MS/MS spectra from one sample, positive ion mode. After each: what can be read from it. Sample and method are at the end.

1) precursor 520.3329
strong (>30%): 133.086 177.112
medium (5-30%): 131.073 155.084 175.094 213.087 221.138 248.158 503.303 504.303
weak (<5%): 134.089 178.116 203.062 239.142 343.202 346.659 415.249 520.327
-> [M+NH4]+ of C22H46O12; probably undecaethylene glycol, OCCOCCOCCOCCOCCOCCOCCOCCOCCOCCOCCO or a near isomer. Estimated probability 0.87. It comes off at 2.6 min.
Peak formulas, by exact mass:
- 133.086: C6H13O3+
- 177.112: C8H17O4+
- 221.138: C10H21O5+
- 239.142: C17H19O+
- 503.303: C22H47O12+
- 504.303: C21H46NO12+
- 520.327: C22H50NO12+ (precursor)
Candidates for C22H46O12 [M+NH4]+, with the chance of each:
- undecaethylene glycol, OCCOCCOCCOCCOCCOCCOCCOCCOCCOCCOCCO: 40%
- other: 60%

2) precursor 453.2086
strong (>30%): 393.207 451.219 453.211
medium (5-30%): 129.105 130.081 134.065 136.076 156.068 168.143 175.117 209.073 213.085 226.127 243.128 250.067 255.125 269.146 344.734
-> Ion formula probably C18H38KO10+. This ion alone may not settle the call. Much of the strong signal is not assigned to this ion. It comes off at 2.5 min.

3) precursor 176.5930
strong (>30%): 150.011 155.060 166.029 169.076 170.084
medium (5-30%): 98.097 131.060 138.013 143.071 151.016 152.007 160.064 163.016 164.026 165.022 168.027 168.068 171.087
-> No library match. No formula scored well. It comes off at 2.5 min.

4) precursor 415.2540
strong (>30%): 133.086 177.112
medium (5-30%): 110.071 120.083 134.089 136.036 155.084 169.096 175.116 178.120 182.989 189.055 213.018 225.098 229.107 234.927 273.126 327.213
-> Ion formula probably C18H39O10+. A better scan would help confirm this. Much of the strong signal is not assigned to this ion. It comes off at 2.5 min.

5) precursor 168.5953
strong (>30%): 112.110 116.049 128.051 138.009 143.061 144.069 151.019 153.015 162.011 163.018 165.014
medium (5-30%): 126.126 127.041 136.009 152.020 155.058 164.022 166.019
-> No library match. No formula scored well. It comes off at 2.0 min.

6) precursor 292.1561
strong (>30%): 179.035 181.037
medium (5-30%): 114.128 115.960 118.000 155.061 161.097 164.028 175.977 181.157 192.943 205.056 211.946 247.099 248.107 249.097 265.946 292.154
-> Ion C16H23ClN3+, likely [M+H]+ of C16H22ClN3; structure open. Estimated probability 0.89. It comes off at 2.1 min.
Peak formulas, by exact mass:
- 114.128: C7H16N+
- 179.035: C9H8ClN2+
- 247.099: C14H16ClN2+
- 292.154: C16H23ClN3+ (precursor)
Candidates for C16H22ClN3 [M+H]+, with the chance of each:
- Desethylchloroquine, CCNCCCC(C)Nc1ccnc2cc(Cl)ccc12: 47%
- CCNCCCC(C)Nc1ccnc2cccc(Cl)c12 (in silico): 3%
- other: 50%

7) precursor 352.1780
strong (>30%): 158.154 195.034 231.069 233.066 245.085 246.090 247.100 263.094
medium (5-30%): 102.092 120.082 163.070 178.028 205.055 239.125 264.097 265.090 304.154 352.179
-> Ion formula probably C18H27ClN3O2+. It comes off at 2.5 min.

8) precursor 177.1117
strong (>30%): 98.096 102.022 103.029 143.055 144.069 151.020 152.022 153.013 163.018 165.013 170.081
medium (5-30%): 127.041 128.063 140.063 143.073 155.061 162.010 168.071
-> Ion formula probably C8H17O4+. Possibly formed in the source. Much of the strong signal is not assigned to this ion. It comes off at 2.3 min.

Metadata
Sample origin: Homo sapiens
MS platform: maXis
Study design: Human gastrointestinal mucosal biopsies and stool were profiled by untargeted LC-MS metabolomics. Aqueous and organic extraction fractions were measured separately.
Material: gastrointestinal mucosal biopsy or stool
Method: organic extract, maXis
Data set: Human dataset
Accession: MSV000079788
